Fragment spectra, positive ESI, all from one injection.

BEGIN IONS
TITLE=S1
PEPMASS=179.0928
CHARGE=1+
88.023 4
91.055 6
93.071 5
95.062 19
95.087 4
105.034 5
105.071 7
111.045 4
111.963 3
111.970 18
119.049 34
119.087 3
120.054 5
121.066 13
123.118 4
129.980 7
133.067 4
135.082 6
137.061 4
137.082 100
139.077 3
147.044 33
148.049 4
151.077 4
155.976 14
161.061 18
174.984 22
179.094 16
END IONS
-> Best ion formula, uncertain: C8H11N4O+. This scan alone may not settle the call. Retention 0.2 min.

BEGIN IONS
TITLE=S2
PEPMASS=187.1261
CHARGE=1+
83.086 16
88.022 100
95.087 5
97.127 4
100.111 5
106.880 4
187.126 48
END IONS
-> Tentatively 3-cyclohexyl-1,1-dimethylthiourea, CN(C)C(=S)NC1CCCCC1 (C9H18N2S, [M+H]+). Retention 0.3 min.
Possible structures for C9H18N2S [M+H]+ (probability): 3-cyclohexyl-1,1-dimethylthiourea, CN(C)C(=S)NC1CCCCC1: 0.65; not listed: 0.35
Assigned peaks: 187.126 C9H19N2S+ precursor; 100.111 C6H14N+ loss of C3H5NS; 88.022 C3H6NS+ loss of C6H13N; 83.086 C6H11+ loss of C3H8N2S

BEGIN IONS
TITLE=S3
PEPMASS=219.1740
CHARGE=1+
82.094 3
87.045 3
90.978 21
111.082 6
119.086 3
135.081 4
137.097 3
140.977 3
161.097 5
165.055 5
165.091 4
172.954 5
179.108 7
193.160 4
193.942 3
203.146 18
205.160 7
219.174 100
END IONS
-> Best ion formula, uncertain: C15H23O+. Retention 0.4 min.

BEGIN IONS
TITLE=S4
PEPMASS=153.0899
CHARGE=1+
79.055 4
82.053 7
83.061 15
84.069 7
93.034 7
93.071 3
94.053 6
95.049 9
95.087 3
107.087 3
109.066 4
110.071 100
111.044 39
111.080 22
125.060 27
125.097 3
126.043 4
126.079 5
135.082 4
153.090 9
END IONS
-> Precursor loses C2H4 to 125.060, C2H2O to 111.080, C3H6 to 111.044. Low-mass fragments fit 125.060 C7H9O2+, 111.080 C7H11O+, 111.044 C6H7O2+, 110.071 C5H8N3+, 95.049 C6H7O+, 93.034 C6H5O+, 83.061 C4H7N2+. Retention 0.4 min.

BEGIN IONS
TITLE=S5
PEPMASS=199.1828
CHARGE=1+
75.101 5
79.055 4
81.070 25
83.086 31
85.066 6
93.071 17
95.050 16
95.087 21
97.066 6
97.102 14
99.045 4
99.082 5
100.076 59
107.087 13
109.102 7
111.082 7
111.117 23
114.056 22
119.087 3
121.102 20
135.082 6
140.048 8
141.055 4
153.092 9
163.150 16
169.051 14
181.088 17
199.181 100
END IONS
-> Low-mass fragments fit 111.117 C8H15+, 83.086 C6H11+, 81.070 C6H9+. Retention 0.4 min.

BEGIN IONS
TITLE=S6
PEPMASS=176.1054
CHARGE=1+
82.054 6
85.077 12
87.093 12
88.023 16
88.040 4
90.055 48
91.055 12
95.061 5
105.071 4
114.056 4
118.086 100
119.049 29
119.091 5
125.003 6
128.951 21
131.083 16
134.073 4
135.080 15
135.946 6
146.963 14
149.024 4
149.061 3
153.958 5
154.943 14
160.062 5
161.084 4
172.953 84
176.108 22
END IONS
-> Precursor loses CH3NO to 131.083. Low-mass fragments fit 135.080 C9H11O+. Retention 0.5 min.

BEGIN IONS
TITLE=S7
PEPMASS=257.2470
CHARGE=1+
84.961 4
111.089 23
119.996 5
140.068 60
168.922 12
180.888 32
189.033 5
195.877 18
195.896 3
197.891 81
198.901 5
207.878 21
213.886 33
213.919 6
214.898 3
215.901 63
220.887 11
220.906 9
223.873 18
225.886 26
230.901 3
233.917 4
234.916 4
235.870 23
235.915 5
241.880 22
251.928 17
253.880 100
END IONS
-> Reads as inorganic or metal-containing ion. Retention 0.5 min.

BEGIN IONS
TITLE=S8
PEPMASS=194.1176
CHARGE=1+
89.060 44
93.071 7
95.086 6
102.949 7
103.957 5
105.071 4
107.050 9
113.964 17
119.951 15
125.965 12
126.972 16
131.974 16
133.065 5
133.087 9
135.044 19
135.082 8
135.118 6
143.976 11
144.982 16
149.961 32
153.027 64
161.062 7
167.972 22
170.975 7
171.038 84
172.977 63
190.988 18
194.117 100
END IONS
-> Best ion formula, uncertain: C11H16NO2+. Some main peaks are unassigned, so the spectrum may be mixed. Retention 0.5 min.

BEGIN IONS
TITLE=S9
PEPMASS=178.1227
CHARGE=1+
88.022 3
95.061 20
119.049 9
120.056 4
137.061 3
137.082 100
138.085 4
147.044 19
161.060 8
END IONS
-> The ion is C11H16NO+. This scan alone may not settle the call. Retention 0.5 min.

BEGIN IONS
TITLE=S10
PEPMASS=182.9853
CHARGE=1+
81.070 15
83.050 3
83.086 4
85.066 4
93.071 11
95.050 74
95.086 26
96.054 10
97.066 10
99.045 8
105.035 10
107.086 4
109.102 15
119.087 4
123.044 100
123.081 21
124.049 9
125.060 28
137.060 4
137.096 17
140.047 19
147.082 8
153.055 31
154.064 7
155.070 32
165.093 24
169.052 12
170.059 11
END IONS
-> Likely iron adduct ion: FeC5H7N2O2+. This scan alone may not settle the call. Retention 0.5 min.

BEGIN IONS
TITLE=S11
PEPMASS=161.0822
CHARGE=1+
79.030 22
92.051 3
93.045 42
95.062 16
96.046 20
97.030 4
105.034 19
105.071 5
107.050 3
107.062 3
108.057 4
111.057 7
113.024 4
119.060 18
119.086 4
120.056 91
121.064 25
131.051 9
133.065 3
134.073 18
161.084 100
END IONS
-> Low-mass fragments fit 121.064 C8H9O+, 120.056 C6H6N3+, 119.060 C7H7N2+, 93.045 C5H5N2+. Retention 0.5 min.

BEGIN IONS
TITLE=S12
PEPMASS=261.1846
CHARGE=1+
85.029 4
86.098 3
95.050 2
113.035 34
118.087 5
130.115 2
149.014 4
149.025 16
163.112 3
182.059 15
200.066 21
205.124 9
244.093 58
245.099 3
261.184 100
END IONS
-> Best ion formula, uncertain: C17H25O2+. This scan alone may not settle the call. Some main peaks are unassigned, so the spectrum may be mixed. Retention 0.5 min.

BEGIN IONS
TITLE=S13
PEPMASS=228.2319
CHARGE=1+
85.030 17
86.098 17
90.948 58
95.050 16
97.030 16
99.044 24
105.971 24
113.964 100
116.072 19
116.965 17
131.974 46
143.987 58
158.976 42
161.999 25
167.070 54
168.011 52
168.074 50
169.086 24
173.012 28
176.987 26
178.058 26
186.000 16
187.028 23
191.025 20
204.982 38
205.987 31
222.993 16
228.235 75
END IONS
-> No annotation. Retention 0.5 min.

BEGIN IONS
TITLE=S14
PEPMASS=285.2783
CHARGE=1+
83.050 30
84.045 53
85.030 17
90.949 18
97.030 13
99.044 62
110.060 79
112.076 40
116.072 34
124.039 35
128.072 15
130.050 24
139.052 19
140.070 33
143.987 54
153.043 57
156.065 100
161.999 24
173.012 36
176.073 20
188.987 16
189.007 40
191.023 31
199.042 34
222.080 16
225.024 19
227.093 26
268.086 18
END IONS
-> Best ion formula, uncertain: C18H37O2+. Some main peaks are unassigned, so the spectrum may be mixed. Retention 0.5 min.

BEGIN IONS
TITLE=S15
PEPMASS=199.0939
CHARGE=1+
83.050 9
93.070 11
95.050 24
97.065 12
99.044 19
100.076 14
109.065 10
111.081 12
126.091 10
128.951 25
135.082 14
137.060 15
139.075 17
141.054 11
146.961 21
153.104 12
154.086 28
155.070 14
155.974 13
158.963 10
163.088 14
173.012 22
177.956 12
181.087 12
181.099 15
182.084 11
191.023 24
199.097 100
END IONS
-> Low-mass fragments fit 155.070 C8H11O3+, 154.086 C8H12NO2+, 141.054 C7H9O3+, 126.091 C7H12NO+. Retention 0.5 min.

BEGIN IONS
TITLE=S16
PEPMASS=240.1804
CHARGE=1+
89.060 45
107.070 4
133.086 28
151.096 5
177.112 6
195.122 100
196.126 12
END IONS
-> Likely 3,6,9,12-Tetraoxatetradecan-1-ol, CCOCCOCCOCCOCCO (C10H22O5, [M+NH4]+). Class: Organooxygen compounds. Retention 0.5 min.
Possible structures for C10H22O5 [M+NH4]+ (probability): 3,6,9,12-Tetraoxatetradecan-1-ol, CCOCCOCCOCCOCCO: 0.73; not listed: 0.27
Assigned peaks: 195.122 C8H19O5+ loss of C2H7N; 177.112 C8H17O4+ loss of C2H9NO; 151.096 C6H15O4+ (piece *OCCOCCOCCO); 107.070 C4H11O3+ (piece *OCCOCCO); 89.060 C4H9O2+ loss of C6H17NO3

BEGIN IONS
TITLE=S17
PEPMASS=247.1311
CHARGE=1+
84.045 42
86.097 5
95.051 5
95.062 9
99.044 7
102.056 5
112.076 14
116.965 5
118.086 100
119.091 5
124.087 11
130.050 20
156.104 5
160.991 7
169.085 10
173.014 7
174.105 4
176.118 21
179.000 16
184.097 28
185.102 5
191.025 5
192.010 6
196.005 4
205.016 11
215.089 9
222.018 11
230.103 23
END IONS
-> Low-mass fragments fit 124.087 C6H10N3+, 112.076 C6H10NO+, 99.044 C5H7O2+, 84.045 C4H6NO+. Retention 0.5 min.

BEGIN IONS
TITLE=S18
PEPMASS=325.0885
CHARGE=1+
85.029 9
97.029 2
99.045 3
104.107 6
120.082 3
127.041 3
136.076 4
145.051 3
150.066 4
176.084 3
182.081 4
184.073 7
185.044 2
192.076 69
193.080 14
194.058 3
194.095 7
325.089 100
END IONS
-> Best ion formula, uncertain: C13H18NaO8+. This scan alone may not settle the call. Retention 0.5 min.
Assigned peaks: 325.089 C13H18NaO8+ precursor; 85.029 C4H5O2+

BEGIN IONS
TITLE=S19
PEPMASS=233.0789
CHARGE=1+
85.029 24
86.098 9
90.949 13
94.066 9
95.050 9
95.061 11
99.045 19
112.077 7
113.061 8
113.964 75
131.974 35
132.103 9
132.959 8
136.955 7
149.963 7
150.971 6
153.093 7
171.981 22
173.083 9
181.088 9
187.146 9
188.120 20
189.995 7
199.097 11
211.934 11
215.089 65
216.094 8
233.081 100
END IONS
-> Low-mass fragments fit 99.045 C5H7O2+, 95.061 C5H7N2+, 85.029 C4H5O2+. Retention 0.6 min.

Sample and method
Listed for the study as a whole: Homo sapiens, environmental samples
Instrument: Orbitrap (Q-Exactive)
Preparation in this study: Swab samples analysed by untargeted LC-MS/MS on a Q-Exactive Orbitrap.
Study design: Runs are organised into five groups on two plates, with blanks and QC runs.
This injection: material: swab
Accession: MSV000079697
